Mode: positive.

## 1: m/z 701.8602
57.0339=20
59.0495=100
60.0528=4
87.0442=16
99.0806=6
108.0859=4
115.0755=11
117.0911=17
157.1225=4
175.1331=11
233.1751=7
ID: By mass alone: 117.0911 C6H13O2+, 115.0755 C6H11O2+, 99.0806 C6H11O+, 87.0442 C4H7O2+, 59.0495 C3H7O+, 57.0339 C3H5O+. Eluted at 4.3 min.

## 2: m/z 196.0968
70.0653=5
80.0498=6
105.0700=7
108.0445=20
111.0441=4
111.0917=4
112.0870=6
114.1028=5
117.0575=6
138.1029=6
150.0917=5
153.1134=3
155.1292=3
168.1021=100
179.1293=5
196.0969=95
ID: C10H14NO3+; most likely C10H13NO3 as [M+H]+. No structure assigned. (p = 0.84). Eluted at 4.4 min.
Peak formulas, by exact mass: 70.0653 C4H8N+; 80.0498 C5H6N+; 105.0700 C8H9+; 108.0445 C6H6NO+; 150.0917 C9H12NO+; 168.1021 C9H14NO2+; 196.0969 precursor

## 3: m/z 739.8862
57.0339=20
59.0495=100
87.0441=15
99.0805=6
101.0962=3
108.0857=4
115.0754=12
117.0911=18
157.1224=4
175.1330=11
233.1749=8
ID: By mass alone: 117.0911 C6H13O2+, 115.0754 C6H11O2+, 99.0805 C6H11O+, 87.0441 C4H7O2+, 59.0495 C3H7O+, 57.0339 C3H5O+. Eluted at 4.5 min.

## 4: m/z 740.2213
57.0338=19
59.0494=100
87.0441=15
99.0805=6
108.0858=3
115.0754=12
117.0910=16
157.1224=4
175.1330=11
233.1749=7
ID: Ranked ion formulas (unconfirmed): C36H38NO16+, score 0.18. By mass alone: 117.0910 C6H13O2+, 115.0754 C6H11O2+, 99.0805 C6H11O+, 87.0441 C4H7O2+, 59.0494 C3H7O+, 57.0338 C3H5O+. Eluted at 4.5 min.

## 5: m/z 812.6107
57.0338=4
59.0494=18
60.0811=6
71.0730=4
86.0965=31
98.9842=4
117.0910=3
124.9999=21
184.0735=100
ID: By mass alone: 86.0965 C5H12N+, 60.0811 C3H10N+, 59.0494 C3H7O+. Eluted at 4.5 min.

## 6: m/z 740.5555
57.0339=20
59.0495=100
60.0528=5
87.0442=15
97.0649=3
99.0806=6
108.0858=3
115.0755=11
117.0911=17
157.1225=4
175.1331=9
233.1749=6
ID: Ranked ion formulas (unconfirmed): C40H80NNaO7P+, score 0.29. By mass alone: 117.0911 C6H13O2+, 115.0755 C6H11O2+, 99.0806 C6H11O+, 87.0442 C4H7O2+, 59.0495 C3H7O+, 57.0339 C3H5O+. Eluted at 4.6 min.

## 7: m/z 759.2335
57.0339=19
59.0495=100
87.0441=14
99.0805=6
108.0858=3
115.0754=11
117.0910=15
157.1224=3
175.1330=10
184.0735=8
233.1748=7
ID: Ranked ion formulas (unconfirmed): C33H43O20+, score 0.66; C27H44N4O19P+, score 0.33. If right, neutral C33H42O20, [M+H]+. Assuming C33H43O20+: fragments: 233.1748 C12H25O4+, 175.1330 C9H19O3+, 117.0910 C6H13O2+, 115.0754 C6H11O2+, 99.0805 C6H11O+, 87.0441 C4H7O2+, 59.0495 C3H7O+, 57.0339 C3H5O+. Eluted at 4.7 min.

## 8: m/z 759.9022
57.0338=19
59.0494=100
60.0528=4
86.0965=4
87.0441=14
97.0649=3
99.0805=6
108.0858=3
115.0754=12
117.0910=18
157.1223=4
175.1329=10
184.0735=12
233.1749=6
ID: By mass alone: 117.0910 C6H13O2+, 115.0754 C6H11O2+, 99.0805 C6H11O+, 87.0441 C4H7O2+, 59.0494 C3H7O+, 57.0338 C3H5O+. Eluted at 4.7 min.

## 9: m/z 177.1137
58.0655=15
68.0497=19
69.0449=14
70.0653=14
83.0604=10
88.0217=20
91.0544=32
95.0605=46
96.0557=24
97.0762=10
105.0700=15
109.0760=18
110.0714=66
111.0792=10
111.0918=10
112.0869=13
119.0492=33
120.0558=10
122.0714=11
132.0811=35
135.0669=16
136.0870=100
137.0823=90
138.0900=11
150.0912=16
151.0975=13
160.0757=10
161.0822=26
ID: Best ion formula, uncertain: C9H13N4+. (p = 0.85). Eluted at 4.9 min.
Peak formulas, by exact mass: 58.0655 C3H8N+; 68.0497 C4H6N+; 69.0449 C3H5N2+; 70.0653 C4H8N+; 83.0604 C4H7N2+; 91.0544 C7H7+; 95.0605 C5H7N2+; 96.0557 C4H6N3+; 97.0762 C5H9N2+; 109.0760 C6H9N2+; 110.0714 C5H8N3+; 111.0918 C6H11N2+; 112.0869 C5H10N3+; 120.0558 C6H6N3+; 122.0714 C6H8N3+; 135.0669 C6H7N4+; 136.0870 C7H10N3+; 137.0823 C6H9N4+; 138.0900 C6H10N4+•; 151.0975 C7H11N4+; 161.0822 C8H9N4+

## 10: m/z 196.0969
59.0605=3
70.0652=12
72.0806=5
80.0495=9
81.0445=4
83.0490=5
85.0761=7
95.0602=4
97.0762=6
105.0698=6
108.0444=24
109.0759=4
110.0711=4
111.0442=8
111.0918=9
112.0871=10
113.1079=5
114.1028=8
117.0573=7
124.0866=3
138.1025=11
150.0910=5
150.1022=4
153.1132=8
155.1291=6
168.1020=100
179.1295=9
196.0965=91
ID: C10H14NO3+; most likely C10H13NO3 as [M+H]+. No structure assigned. (p = 0.85). Eluted at 5.0 min.
Peak formulas, by exact mass: 70.0652 C4H8N+; 72.0806 C4H10N+; 80.0495 C5H6N+; 83.0490 C5H7O+; 105.0698 C8H9+; 108.0444 C6H6NO+; 111.0442 C6H7O2+; 150.0910 C9H12NO+; 168.1020 C9H14NO2+; 196.0965 precursor

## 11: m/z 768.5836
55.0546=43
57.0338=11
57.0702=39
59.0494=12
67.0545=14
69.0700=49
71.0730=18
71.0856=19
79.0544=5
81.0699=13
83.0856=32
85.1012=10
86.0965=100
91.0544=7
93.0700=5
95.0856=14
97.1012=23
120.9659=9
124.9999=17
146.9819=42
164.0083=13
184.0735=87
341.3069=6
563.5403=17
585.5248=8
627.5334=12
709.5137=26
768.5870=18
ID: By mass alone: 97.1012 C7H13+, 95.0856 C7H11+, 93.0700 C7H9+, 91.0544 C7H7+, 86.0965 C5H12N+, 85.1012 C6H13+, 83.0856 C6H11+, 81.0699 C6H9+, 79.0544 C6H7+, 71.0856 C5H11+, 69.0700 C5H9+, 67.0545 C5H7+, 59.0494 C3H7O+, 57.0702 C4H9+, 57.0338 C3H5O+, 55.0546 C4H7+. Eluted at 5.6 min.

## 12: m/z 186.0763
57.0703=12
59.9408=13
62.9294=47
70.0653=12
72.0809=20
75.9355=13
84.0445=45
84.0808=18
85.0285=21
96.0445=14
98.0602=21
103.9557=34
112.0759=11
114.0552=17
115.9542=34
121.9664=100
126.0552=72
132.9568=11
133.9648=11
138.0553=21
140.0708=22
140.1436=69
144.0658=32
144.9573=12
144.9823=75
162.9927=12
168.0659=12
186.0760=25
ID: Best ion formula, uncertain: C8H12NO4+. Eluted at 5.7 min.

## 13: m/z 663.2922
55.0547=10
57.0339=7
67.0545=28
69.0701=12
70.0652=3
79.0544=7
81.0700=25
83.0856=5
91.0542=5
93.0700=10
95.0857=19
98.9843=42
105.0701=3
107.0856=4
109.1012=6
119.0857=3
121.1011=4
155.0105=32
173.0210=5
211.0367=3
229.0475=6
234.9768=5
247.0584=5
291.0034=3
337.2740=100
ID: Ranked ion formulas (unconfirmed): C34H48O11P+, score 0.22. By mass alone: 109.1012 C8H13+, 95.0857 C7H11+, 93.0700 C7H9+, 83.0856 C6H11+, 81.0700 C6H9+, 79.0544 C6H7+, 69.0701 C5H9+, 67.0545 C5H7+, 57.0339 C3H5O+, 55.0547 C4H7+. Eluted at 5.7 min.

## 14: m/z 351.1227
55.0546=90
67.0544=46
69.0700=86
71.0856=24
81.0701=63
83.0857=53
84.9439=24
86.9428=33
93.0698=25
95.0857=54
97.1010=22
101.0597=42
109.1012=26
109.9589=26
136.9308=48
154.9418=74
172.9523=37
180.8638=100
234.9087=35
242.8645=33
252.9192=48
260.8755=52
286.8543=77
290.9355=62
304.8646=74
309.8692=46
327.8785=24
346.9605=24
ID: By mass alone: 109.1012 C8H13+, 101.0597 C5H9O2+, 97.1010 C7H13+, 95.0857 C7H11+, 93.0698 C7H9+, 83.0857 C6H11+, 81.0701 C6H9+, 71.0856 C5H11+, 69.0700 C5H9+, 67.0544 C5H7+, 55.0546 C4H7+. Eluted at 5.8 min.

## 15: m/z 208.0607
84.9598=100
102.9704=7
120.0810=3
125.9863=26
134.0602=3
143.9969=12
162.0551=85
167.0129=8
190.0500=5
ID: C10H10NO4+; most likely C10H9NO4 as [M+H]+. No structure assigned. Some main peaks are unassigned, so the spectrum may be mixed. Eluted at 5.9 min.

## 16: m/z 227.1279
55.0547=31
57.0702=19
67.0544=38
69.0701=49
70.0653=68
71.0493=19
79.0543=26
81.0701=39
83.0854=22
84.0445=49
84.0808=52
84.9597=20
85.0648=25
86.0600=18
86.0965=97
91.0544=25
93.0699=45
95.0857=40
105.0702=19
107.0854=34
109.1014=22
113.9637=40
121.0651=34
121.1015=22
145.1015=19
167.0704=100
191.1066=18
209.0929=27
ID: Precursor loses 2 H2O to 191.1066, C5H8O4 to 95.0857, C6H10O4 to 81.0701. By mass alone: 121.1015 C9H13+, 121.0651 C8H9O+, 109.1014 C8H13+, 107.0854 C8H11+, 105.0702 C8H9+, 95.0857 C7H11+, 93.0699 C7H9+, 91.0544 C7H7+, 86.0965 C5H12N+, 85.0648 C5H9O+, 84.0808 C5H10N+, 83.0854 C6H11+, 81.0701 C6H9+, 79.0543 C6H7+, 71.0493 C4H7O+, 70.0653 C4H8N+, 69.0701 C5H9+, 67.0544 C5H7+, 57.0702 C4H9+, 55.0547 C4H7+. Commonly read as 91.0544 (benzyl or tropylium), 86.0965 (leucine or isoleucine immonium), 84.0808 (lysine or pipecolate immonium), though other structures fit. Eluted at 5.9 min.

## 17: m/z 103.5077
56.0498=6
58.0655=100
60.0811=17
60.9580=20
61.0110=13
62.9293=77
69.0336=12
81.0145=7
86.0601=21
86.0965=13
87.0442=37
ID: No confident match or formula. Eluted at 6.0 min.

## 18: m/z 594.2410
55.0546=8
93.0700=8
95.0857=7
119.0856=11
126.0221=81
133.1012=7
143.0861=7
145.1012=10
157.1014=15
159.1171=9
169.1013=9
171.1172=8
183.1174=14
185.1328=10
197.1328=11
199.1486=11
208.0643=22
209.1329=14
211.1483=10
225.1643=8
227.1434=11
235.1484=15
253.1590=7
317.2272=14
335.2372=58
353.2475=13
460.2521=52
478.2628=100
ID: C26H44NO10S2+; most likely C26H43NO10S2 as [M+H]+. No structure assigned. Likely class: Steroids and steroid derivatives. (p = 0.79). Eluted at 6.0 min.
Possible structures for C26H43NO10S2 [M+H]+ (probability): 0.14 CC(CCC(=O)NCCS(=O)(=O)O)C1CCC2C3C(=O)CC4CC(OS(=O)(=O)O)CCC4(C)C3CC(O)C12C (in silico); 0.86 something else
Peak formulas, by exact mass: 55.0546 C4H7+; 93.0700 C7H9+; 95.0857 C7H11+; 119.0856 C9H11+; 126.0221 C2H8NO3S+; 133.1012 C10H13+; 143.0861 C11H11+; 145.1012 C11H13+; 157.1014 C12H13+; 159.1171 C12H15+; 169.1013 C13H13+; 171.1172 C13H15+; 183.1174 C14H15+; 185.1328 C14H17+; 197.1328 C15H17+; 199.1486 C15H19+; 208.0643 C7H14NO4S+; 209.1329 C16H17+; 211.1483 C16H19+; 225.1643 C17H21+; 227.1434 C16H19O+; 235.1484 C18H19+; 253.1590 C18H21O+; 317.2272 C24H29+; 335.2372 C24H31O+; 353.2475 C24H33O2+

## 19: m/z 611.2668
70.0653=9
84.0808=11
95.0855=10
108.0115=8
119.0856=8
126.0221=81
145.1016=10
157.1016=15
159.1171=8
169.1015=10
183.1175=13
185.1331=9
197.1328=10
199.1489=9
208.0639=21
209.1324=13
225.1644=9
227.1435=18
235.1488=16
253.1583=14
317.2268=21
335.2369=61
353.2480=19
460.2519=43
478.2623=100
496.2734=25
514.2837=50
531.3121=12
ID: C26H47N2O10S2+; most likely C26H43NO10S2 as [M+NH4]+. No structure assigned. (p = 0.85). Eluted at 6.1 min.
Possible structures for C26H43NO10S2 [M+NH4]+ (probability): 0.06 CC(CCC(=O)NCCS(=O)(=O)O)C1CCC2C3C(=O)CC4CC(OS(=O)(=O)O)CCC4(C)C3CC(O)C12C (in silico); 0.04 CC(CCC(=O)NCCS(=O)(=O)O)C1CCC2C3C(OS(=O)(=O)O)CC4CC(=O)CCC4(C)C3CC(O)C12C (in silico); 0.90 something else
Peak formulas, by exact mass: 70.0653 C4H8N+; 84.0808 C5H10N+; 95.0855 C7H11+; 108.0115 C2H6NO2S+; 119.0856 C9H11+; 126.0221 C2H8NO3S+; 145.1016 C11H13+; 157.1016 C12H13+; 159.1171 C12H15+; 169.1015 C13H13+; 183.1175 C14H15+; 185.1331 C14H17+; 197.1328 C15H17+; 199.1489 C15H19+; 208.0639 C7H14NO4S+; 225.1644 C17H21+; 227.1435 C16H19O+; 235.1488 C18H19+; 514.2837 C26H44NO7S+; 531.3121 C26H47N2O7S+

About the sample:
Organism: Mus musculus
Acquired on: Q Exactive
Preparation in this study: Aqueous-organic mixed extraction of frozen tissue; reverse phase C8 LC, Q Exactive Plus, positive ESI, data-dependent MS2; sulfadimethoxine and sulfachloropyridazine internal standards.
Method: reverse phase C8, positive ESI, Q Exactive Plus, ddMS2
Time: 12 days post infection
Material: colon contents
Treatment: Trypanosoma cruzi infection
Project: Mice GIMap Large-Intestine Positive
